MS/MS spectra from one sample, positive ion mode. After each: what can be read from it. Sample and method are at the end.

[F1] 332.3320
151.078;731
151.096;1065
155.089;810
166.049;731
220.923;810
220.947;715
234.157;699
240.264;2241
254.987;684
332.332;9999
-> Best ion formula, uncertain: C23H42N+. It comes off at 429 s.

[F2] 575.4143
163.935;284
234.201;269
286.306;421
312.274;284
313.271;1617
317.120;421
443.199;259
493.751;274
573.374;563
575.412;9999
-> Best ion formula, uncertain: C36H56NaO4+. Another ion of the same compound would help confirm this. It comes off at 435 s.

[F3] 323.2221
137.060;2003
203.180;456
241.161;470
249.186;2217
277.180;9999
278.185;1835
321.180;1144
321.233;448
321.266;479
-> Mass differences fit C2H6O to 277.180. Best ion formula, uncertain: C19H31O4+. It comes off at 439 s.

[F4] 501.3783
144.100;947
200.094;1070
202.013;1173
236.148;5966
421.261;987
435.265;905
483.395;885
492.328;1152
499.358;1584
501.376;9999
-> Best ion formula, uncertain: C26H54NaO7+. Another ion of the same compound would help confirm this. It comes off at 440 s.

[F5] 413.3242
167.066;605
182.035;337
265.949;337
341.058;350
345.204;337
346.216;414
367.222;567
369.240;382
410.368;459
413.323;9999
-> Best ion formula, uncertain: C22H46NaO5+. Another ion of the same compound would help confirm this. It comes off at 449 s.

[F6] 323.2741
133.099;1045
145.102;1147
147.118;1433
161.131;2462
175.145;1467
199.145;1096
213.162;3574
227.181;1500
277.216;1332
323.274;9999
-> Best ion formula, uncertain: C24H35+. It comes off at 486 s.

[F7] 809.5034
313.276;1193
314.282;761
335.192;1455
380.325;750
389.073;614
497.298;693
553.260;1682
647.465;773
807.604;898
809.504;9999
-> Best ion formula, uncertain: C46H75NaO8P+. Another ion of the same compound would help confirm this. It comes off at 541 s.

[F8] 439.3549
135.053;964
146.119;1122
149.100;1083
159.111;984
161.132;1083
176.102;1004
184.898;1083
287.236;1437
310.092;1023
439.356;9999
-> Peaks explained: 287.236 C20H31O+, 161.132 C12H17+. Best ion formula, uncertain: C30H47O2+. It comes off at 601 s.

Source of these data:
Species: Cyanobacteria
MS platform: maXis
Preparation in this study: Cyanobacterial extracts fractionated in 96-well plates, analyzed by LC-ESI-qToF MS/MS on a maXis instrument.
Run details: method: LC-ESI-qToF MS/MS, maXis
Data set: Cyanobacteria
Accession: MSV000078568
